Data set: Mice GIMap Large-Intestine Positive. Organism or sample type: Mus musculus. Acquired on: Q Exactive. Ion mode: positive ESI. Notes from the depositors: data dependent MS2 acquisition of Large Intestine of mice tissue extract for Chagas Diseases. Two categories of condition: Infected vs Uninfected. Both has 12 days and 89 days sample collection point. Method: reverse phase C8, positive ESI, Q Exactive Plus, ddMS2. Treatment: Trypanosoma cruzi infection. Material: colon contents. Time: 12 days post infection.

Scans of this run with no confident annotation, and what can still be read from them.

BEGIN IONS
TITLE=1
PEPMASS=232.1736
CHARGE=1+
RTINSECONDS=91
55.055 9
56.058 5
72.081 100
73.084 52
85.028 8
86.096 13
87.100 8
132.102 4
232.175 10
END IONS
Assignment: Likely formula C11H22N2O3 ([M+H]+, ion C11H23N2O3+). What was isolated is the M+1 isotope of that ion.

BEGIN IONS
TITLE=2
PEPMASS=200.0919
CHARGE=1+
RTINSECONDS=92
55.055 21 C4H7+
67.054 18 C5H7+
69.070 41 C5H9+
70.065 66 C4H8N+
71.049 36 C4H7O+
71.086 19 C5H11+
72.081 26 C4H10N+
81.070 20 C6H9+
84.044 44 C4H6NO+
84.081 59 C5H10N+
86.096 72 C5H12N+
88.039 16 C3H6NO2+
98.060 34 C5H8NO+
98.096 40 C6H12N+
110.071 32
112.076 26 C6H10NO+ (loss of C3H4O3)
120.081 44 C8H10N+ (loss of CH4O4)
122.060 16 C7H8NO+ (loss of C2H6O3)
126.091 36 C7H12NO+ (loss of C2H2O3)
128.951 22
136.076 18 C8H10NO+ (loss of CH2O2 + H2O)
138.091 35 C8H12NO+ (loss of CH2O3)
140.070 30 C7H10NO2+ (loss of C2H4O2)
149.039 61
154.086 74 C8H12NO2+ (loss of CH2O2)
154.122 43
154.159 76
155.081 20
167.049 64
172.075 16
172.097 19 C8H14NO3+ (loss of CO)
177.034 100
182.081 47 C9H12NO3+ (loss of H2O)
182.117 36
195.044 85
200.091 62 precursor
END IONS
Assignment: Composition C9H14NO4+; not identified further. This scan alone may not settle the call.

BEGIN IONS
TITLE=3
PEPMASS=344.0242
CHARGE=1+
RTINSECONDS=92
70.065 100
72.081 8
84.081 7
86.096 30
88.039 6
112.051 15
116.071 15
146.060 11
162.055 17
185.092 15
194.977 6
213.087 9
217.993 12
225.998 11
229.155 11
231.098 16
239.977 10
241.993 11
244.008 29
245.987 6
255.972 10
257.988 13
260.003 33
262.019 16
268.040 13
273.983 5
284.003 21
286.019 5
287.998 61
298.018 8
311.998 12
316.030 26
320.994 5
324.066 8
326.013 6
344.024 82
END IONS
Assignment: Losses from the precursor: CO to 316.030, CH4O to 311.998, C2H4O2 to 284.003. Candidate ion formulas, none certain: C12H15BrN3O4+ (88% of fragment height). The first would be C12H14BrN3O4 as [M+H]+. Assuming C12H15BrN3O4+: peaks explained: 326.013 C12H13BrN3O3+, 316.030 C11H15BrN3O3+, 311.998 C11H11BrN3O3+, 298.018 C11H13BrN3O2+, 287.998 C9H11BrN3O3+, 286.019 C10H13BrN3O2+, 284.003 C10H11BrN3O2+, 273.983 C8H9BrN3O3+, 262.019 C8H13BrN3O2+, 260.003 C8H11BrN3O2+, 257.988 C8H9BrN3O2+, 255.972 C8H7BrN3O2+, 245.987 C7H9BrN3O2+, 244.008 C8H11BrN3O+, 241.993 C8H9BrN3O+, 239.977 C8H7BrN3O+, 225.998 C8H9BrN3+, 217.993 C6H9BrN3O+, 213.087 C9H13N2O4+, 194.977 C4H8BrN2O2+, 185.092 C8H13N2O3+, 162.055 C9H8NO2+, 146.060 C9H8NO+, 116.071 C5H10NO2+, 112.051 C4H6N3O+, 88.039 C3H6NO2+, 86.096 C5H12N+, 84.081 C5H10N+, 72.081 C4H10N+, 70.065 C4H8N+.
